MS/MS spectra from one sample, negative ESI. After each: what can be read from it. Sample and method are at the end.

spec = Spectrum(Spectrum=1, PrecursorCharge="1-", CollisionEnergy=53, PrecursorMz=228.9944, mzs=np.array([68.996,69.999,112.987,113.990,183.993,95.031,91.993,99.927,129.928,131.112,107.069,83.111]), intensities=np.array([1.00,0.27,0.18,0.14,0.08,0.05,0.05,0.04,0.04,0.04,0.04,0.04]), label=["CF3- loss of C3H3F3O4","","","","","","","","","","",""])
Interpretation: Ion formula C4H3F6O4-; adduct and structure open. Class: Organooxygen compounds. This scan alone may not settle the call. Confidence 0.97. It comes off at 2.2 min.

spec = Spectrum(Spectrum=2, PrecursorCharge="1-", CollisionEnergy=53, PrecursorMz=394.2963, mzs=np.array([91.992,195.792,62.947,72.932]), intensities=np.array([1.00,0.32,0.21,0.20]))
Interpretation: Tentative composition C23H40NO4-. It comes off at 3.2 min.

spec = Spectrum(Spectrum=3, CollisionEnergy=53, PrecursorMz=498.2521, mzs=np.array([79.958,80.966,106.982,124.009,93.974]), intensities=np.array([1.00,0.15,0.11,0.06,0.01]), label=["","HO3S-","","",""])
Interpretation: C25H40NO7S-; most likely C25H41NO7S as [M-H]-. No structure assigned. Confidence 0.72. The spectrum may be mixed. It comes off at 3.4 min.
Candidates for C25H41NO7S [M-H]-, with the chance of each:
  CC(CC(=O)NCCS(=O)(=O)O)C1CCC2C3C(=O)CC4CC(O)CCC4(C)C3CC(O)C12C (in silico), p=12%
  none of these, p=88%

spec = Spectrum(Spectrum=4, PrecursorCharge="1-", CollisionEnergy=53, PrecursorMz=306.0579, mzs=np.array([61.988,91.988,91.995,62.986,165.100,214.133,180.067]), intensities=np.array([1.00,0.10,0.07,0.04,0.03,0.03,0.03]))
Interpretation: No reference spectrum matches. Candidate ion formulas, none certain: C15H10F2NO4- (score 0.16, explains 51%). It comes off at 5.0 min.

spec = Spectrum(Spectrum=5, CollisionEnergy=53, PrecursorMz=498.2531, mzs=np.array([79.958,80.966,106.982,124.009,81.954,93.974]), intensities=np.array([1.00,0.15,0.12,0.07,0.02,0.01]), label=["","HO3S-","","","",""])
Interpretation: C25H40NO7S-; most likely C25H41NO7S as [M-H]-. No structure assigned. Confidence 0.72. The spectrum may be mixed. It comes off at 3.3 min.
Candidates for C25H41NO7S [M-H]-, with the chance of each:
  CC(CC(=O)NCCS(=O)(=O)O)C1CCC2C3C(=O)CC4CC(O)CCC4(C)C3CC(O)C12C (in silico), p=12%
  none of these, p=88%

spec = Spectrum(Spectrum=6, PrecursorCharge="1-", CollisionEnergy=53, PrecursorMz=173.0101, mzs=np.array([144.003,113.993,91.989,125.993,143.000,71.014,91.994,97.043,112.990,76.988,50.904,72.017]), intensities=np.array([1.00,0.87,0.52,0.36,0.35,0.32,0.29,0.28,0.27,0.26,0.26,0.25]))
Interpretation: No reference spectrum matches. Formula: undetermined. Precursor loses CH2O to 143.000, C2H4O2 to 112.990. Low-mass fragments fit 71.014 C3H3O2-. It comes off at 2.1 min.

spec = Spectrum(Spectrum=7, PrecursorCharge="1-", CollisionEnergy=53, PrecursorMz=512.2691, mzs=np.array([79.958,81.954,407.281,81.962,80.966,106.982,82.962,91.989,108.978,80.957,213.783,86.955,69.035,63.952]), intensities=np.array([1.00,0.91,0.28,0.17,0.13,0.12,0.11,0.10,0.08,0.07,0.05,0.05,0.05,0.04]), label=["","","C24H39O5- loss of C2H3NO2S","","HO3S-","","","","CHO6-","","","","C4H5O-",""])
Interpretation: C26H42NO7S-; most likely C26H43NO7S as [M-H]-. No structure assigned. Class: Steroids and steroid derivatives. Confidence 0.90. It comes off at 4.1 min.
Candidates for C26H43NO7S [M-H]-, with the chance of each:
  CC(C=CC(=O)NCCS(=O)(=O)O)C1CCC2C3C(O)C(O)C4CC(O)CCC4(C)C3CCC12C, p=15%
  CC(CCC(=O)NCCS(=O)(=O)O)C1CCC2C3C(O)C=C4CC(O)CCC4(C)C3CC(O)C12C (in silico), p=3%
  none of these, p=82%

spec = Spectrum(Spectrum=8, PrecursorCharge="1-", CollisionEnergy=53, PrecursorMz=312.0949, mzs=np.array([134.049,91.990,107.038,272.821,253.090,62.925,55.058]), intensities=np.array([1.00,0.59,0.39,0.30,0.27,0.23,0.22]), label=["C7H6N2O-•","","C6H5NO-•","","","",""])
Interpretation: Tentatively Adenosine, Nc1ncnc2c1ncn2C1OC(CO)C(O)C1O (C10H13N5O4, [M+HCOO]-). Confidence 0.65. It comes off at 4.2 min.
Candidates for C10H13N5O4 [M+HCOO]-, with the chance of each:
  Adenosine, Nc1ncnc2c1ncn2C1OC(CO)C(O)C1O, p=65%
  none of these, p=35%

spec = Spectrum(Spectrum=9, PrecursorCharge="1-", CollisionEnergy=53, PrecursorMz=747.5182, mzs=np.array([78.959,281.247,282.252,255.234,152.997,256.238,297.673,390.870,300.363,100.125]), intensities=np.array([1.00,0.12,0.09,0.06,0.04,0.03,0.03,0.03,0.03,0.03]), label=["O3P-","","","C16H31O2-","","","","","",""])
Interpretation: Probably PA 36:1, C39H75O8P, as [M+HCOO]-. This scan alone may not settle the call. Confidence 0.75. It comes off at 4.5 min.

spec = Spectrum(Spectrum=10, PrecursorCharge="1-", CollisionEnergy=53, PrecursorMz=228.9944, mzs=np.array([68.996,69.999,112.987,113.990,91.994,183.993,91.989]), intensities=np.array([1.00,0.31,0.20,0.17,0.09,0.06,0.06]), label=["CF3- loss of C3H3F3O4","","","","","",""])
Interpretation: Ion formula C4H3F6O4-; adduct and structure open. Class: Organooxygen compounds. This scan alone may not settle the call. Confidence 0.97. It comes off at 4.3 min.

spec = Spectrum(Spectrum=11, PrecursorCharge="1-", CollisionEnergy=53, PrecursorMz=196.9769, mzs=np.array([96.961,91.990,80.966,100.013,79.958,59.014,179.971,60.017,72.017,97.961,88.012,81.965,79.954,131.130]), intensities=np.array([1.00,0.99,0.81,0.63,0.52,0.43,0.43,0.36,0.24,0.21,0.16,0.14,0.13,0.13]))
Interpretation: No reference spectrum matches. Formula: undetermined. Low-mass fragments fit 59.014 C2H3O2-. It comes off at 2.4 min.

spec = Spectrum(Spectrum=12, CollisionEnergy=53, PrecursorMz=510.2523, mzs=np.array([79.958,510.251,80.966,106.983,124.009,495.233,284.081,123.067,73.090,108.885,54.990]), intensities=np.array([1.00,0.60,0.12,0.10,0.08,0.04,0.03,0.03,0.03,0.03,0.02]), label=["","C26H40NO7S- (precursor)","HO3S-","","","","","","","",""])
Interpretation: Tentative composition C26H40NO7S-. Class: Steroids and steroid derivatives. Confidence 0.68. It comes off at 2.5 min.

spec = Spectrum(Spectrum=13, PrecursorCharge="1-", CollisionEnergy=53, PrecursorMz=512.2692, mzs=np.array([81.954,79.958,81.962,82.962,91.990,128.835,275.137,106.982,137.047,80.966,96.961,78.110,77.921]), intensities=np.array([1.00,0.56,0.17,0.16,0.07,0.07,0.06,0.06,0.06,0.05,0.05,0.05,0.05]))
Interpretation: C26H42NO7S-; most likely C26H43NO7S as [M-H]-. No structure assigned. Much of the strong signal is not assigned to this ion. It comes off at 3.2 min.

spec = Spectrum(Spectrum=14, PrecursorCharge="1-", CollisionEnergy=53, PrecursorMz=228.9945, mzs=np.array([68.996,69.999,113.990,112.987,183.993,111.025,152.901,88.919,54.988]), intensities=np.array([1.00,0.38,0.21,0.17,0.05,0.04,0.04,0.04,0.03]), label=["CF3- loss of C3H3F3O4","","","","","","","",""])
Interpretation: Ion formula C4H3F6O4-; adduct and structure open. Class: Organooxygen compounds. This scan alone may not settle the call. Confidence 0.97. It comes off at 3.9 min.

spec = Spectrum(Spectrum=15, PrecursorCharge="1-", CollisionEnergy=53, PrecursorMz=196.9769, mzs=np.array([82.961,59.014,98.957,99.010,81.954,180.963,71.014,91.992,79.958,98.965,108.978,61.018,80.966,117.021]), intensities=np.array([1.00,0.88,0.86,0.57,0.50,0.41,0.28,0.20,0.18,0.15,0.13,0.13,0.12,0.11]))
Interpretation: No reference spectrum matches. Formula: undetermined. Precursor loses SO3 to 117.021. Low-mass fragments fit 71.014 C3H3O2-, 59.014 C2H3O2-. It comes off at 2.5 min.

spec = Spectrum(Spectrum=16, PrecursorCharge="1-", CollisionEnergy=53, PrecursorMz=464.3015, mzs=np.array([74.025,75.028,96.961,403.308,417.886,195.075,190.983,312.105,186.952,91.992]), intensities=np.array([1.00,0.08,0.08,0.08,0.05,0.05,0.04,0.04,0.04,0.04]), label=["C2H4NO2-","","","","","","","","",""])
Interpretation: Likely glycocholic acid, CC(CCC(=O)NCC(=O)O)C1CCC2C3C(O)CC4CC(O)CCC4(C)C3CC(O)C12C or a close isomer (C26H43NO6, [M-H]-). Class: Steroids and steroid derivatives. Confidence 0.78. It comes off at 2.7 min.
Candidates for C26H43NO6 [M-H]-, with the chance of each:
  glycohyocholic acid, CC(CCC(=O)NCC(=O)O)C1CCC2C3C(O)C(O)C4CC(O)CCC4(C)C3CCC12C, p=8%
  glycocholic acid, CC(CCC(=O)NCC(=O)O)C1CCC2C3C(O)CC4CC(O)CCC4(C)C3CC(O)C12C, p=5%
  CC(CCC(=O)NCC(=O)O)C1CCC2C3CC(O)C4CC(O)CCC4(C)C3CC(O)C12C, p=4%
  CC(CCC(=O)NCC(=O)O)C1CCC2C3(O)CCC4CC(O)CCC4(C)C3CC(O)C12C, p=3%
  none of these, p=80%

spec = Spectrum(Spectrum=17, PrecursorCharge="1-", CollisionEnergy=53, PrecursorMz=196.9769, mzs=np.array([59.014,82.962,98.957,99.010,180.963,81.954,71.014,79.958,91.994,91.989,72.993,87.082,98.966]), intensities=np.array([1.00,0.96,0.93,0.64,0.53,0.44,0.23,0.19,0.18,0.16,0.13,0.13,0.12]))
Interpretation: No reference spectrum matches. Formula: undetermined. Low-mass fragments fit 72.993 C2HO3-, 71.014 C3H3O2-, 59.014 C2H3O2-. It comes off at 2.4 min.

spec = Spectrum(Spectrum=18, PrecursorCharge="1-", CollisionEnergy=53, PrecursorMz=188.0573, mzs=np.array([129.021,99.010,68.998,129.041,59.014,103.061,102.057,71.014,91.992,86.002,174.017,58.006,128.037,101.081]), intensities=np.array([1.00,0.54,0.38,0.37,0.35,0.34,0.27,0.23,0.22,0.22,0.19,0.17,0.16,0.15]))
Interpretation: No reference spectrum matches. Formula: undetermined. Precursor loses C2H4O2 to 128.037, C3H2O3 to 102.057, C5H7NO3 to 59.014. Low-mass fragments fit 71.014 C3H3O2-, 59.014 C2H3O2-. It comes off at 3.4 min.

spec = Spectrum(Spectrum=19, PrecursorCharge="1-", CollisionEnergy=53, PrecursorMz=514.2839, mzs=np.array([79.958,81.954,80.966,81.962,82.961,91.993,108.978,91.987,80.957,106.982,350.842,235.079,344.292,173.839]), intensities=np.array([1.00,0.88,0.17,0.14,0.11,0.10,0.07,0.07,0.06,0.06,0.04,0.04,0.04,0.04]), label=["","","HO3S-","","","","CHO6-","","","","","C13H15O2S-","",""])
Interpretation: Likely Taurocholic acid, CC(CCC(=O)NCCS(=O)(=O)O)C1CCC2C3C(O)CC4CC(O)CCC4(C)C3CC(O)C12C or a close isomer (C26H45NO7S, [M-H]-). Class: Steroids and steroid derivatives. Confidence 0.75. It comes off at 4.9 min.
Candidates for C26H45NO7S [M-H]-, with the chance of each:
  taurohyocholic acid, CC(CCC(=O)NCCS(=O)(=O)O)C1CCC2C3C(O)C(O)C4CC(O)CCC4(C)C3CCC12C, p=7%
  Taurocholic acid, CC(CCC(=O)NCCS(=O)(=O)O)C1CCC2C3C(O)CC4CC(O)CCC4(C)C3CC(O)C12C, p=6%
  CC(CCC(=O)NCCS(=O)(=O)O)C1CCC2C3(O)CCC4CC(O)CCC4(C)C3CC(O)C12C, p=4%
  none of these, p=83%

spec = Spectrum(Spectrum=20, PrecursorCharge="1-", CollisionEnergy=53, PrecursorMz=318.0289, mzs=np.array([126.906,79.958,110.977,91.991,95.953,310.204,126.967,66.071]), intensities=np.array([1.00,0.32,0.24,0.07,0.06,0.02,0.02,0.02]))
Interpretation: Reads as inorganic or metal-containing ion. Confidence 0.80. It comes off at 3.1 min.

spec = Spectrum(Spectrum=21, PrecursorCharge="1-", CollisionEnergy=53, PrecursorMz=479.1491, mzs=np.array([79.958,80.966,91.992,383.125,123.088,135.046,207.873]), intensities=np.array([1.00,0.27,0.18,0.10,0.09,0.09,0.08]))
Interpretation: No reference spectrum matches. Candidate ion formulas, none certain: C28H25F2O3S- (score 0.32, explains 65%). It comes off at 3.9 min.

spec = Spectrum(Spectrum=22, PrecursorCharge="1-", CollisionEnergy=53, PrecursorMz=228.9943, mzs=np.array([68.996,69.999,112.987,113.990,91.992,80.966,183.993,91.987,169.121,224.120,111.997]), intensities=np.array([1.00,0.31,0.18,0.18,0.16,0.11,0.04,0.04,0.04,0.04,0.03]), label=["CF3- loss of C3H3F3O4","","","","","","","","","",""])
Interpretation: Ion formula C4H3F6O4-; adduct and structure open. Class: Organooxygen compounds. This scan alone may not settle the call. Confidence 0.97. It comes off at 2.7 min.

spec = Spectrum(Spectrum=23, PrecursorCharge="1-", CollisionEnergy=53, PrecursorMz=747.5170, mzs=np.array([78.959,91.991,747.524,281.250,400.377,606.910,397.236,679.372,96.971,54.037]), intensities=np.array([1.00,0.48,0.25,0.19,0.10,0.09,0.09,0.09,0.08,0.06]), label=["O3P-","","C40H76O10P- (precursor)","","","","C18H38O7P-","","",""])
Interpretation: Probably PA 36:1, C39H75O8P, as [M+HCOO]-. This scan alone may not settle the call. Confidence 0.75. It comes off at 4.3 min.

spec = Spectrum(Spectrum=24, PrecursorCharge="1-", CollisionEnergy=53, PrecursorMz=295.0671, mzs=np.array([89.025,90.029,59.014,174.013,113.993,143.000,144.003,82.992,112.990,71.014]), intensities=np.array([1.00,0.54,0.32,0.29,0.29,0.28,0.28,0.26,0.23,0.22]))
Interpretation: Tentative composition C10H15O10-. This scan alone may not settle the call. It comes off at 2.1 min.

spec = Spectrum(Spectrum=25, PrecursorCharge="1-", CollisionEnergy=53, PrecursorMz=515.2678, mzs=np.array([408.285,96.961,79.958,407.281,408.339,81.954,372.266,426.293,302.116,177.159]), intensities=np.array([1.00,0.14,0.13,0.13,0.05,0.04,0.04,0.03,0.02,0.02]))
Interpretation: Tentative composition C26H43O8S-. This scan alone may not settle the call. It comes off at 2.6 min.

spec = Spectrum(Spectrum=26, PrecursorCharge="1-", CollisionEnergy=53, PrecursorMz=312.0945, mzs=np.array([134.049,91.991,107.038,238.113,260.323,254.086]), intensities=np.array([1.00,0.44,0.42,0.29,0.27,0.24]), label=["C7H6N2O-•","","C6H5NO-•","","",""])
Interpretation: Tentatively Adenosine, Nc1ncnc2c1ncn2C1OC(CO)C(O)C1O (C10H13N5O4, [M+HCOO]-). Confidence 0.66. It comes off at 4.6 min.
Candidates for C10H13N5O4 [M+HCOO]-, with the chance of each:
  Adenosine, Nc1ncnc2c1ncn2C1OC(CO)C(O)C1O, p=66%
  none of these, p=34%

spec = Spectrum(Spectrum=27, PrecursorCharge="1-", CollisionEnergy=53, PrecursorMz=747.5193, mzs=np.array([78.959,91.994,281.249,91.988,282.251,256.236,255.233,152.997,117.906,97.996]), intensities=np.array([1.00,0.14,0.13,0.13,0.10,0.05,0.04,0.04,0.04,0.04]), label=["O3P-","","C18H33O2-","","","","C16H31O2-","C3H6O5P-","",""])
Interpretation: Probably PA 36:1, C39H75O8P, as [M+HCOO]-. This scan alone may not settle the call. Confidence 0.75. It comes off at 4.4 min.

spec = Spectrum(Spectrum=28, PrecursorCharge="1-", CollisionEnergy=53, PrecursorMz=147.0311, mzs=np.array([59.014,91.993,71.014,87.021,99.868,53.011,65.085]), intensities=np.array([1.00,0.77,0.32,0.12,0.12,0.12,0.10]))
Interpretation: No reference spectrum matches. Formula: undetermined. Low-mass fragments fit 71.014 C3H3O2-, 59.014 C2H3O2-. It comes off at 5.0 min.

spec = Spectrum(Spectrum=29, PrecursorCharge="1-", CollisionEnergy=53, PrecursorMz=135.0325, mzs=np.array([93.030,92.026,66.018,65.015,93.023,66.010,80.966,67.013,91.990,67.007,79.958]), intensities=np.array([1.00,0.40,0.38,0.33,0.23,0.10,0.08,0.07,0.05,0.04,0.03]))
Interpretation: Tentative composition C5H3N4O-. Much of the strong signal is not assigned to this ion. It comes off at 4.5 min.

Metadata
Sample origin: Mus musculus
Mass spectrometer: Thermo Q Exactive Orbitrap
Study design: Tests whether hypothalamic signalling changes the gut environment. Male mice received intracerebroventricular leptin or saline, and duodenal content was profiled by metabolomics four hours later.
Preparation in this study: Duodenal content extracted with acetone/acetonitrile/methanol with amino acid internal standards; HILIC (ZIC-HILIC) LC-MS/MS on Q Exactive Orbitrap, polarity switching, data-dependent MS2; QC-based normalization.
Material: duodenum intestinal content
Time: 4 h after injection
Dose: 3 µg per mouse
Treatment: intracerebroventricular leptin
Project: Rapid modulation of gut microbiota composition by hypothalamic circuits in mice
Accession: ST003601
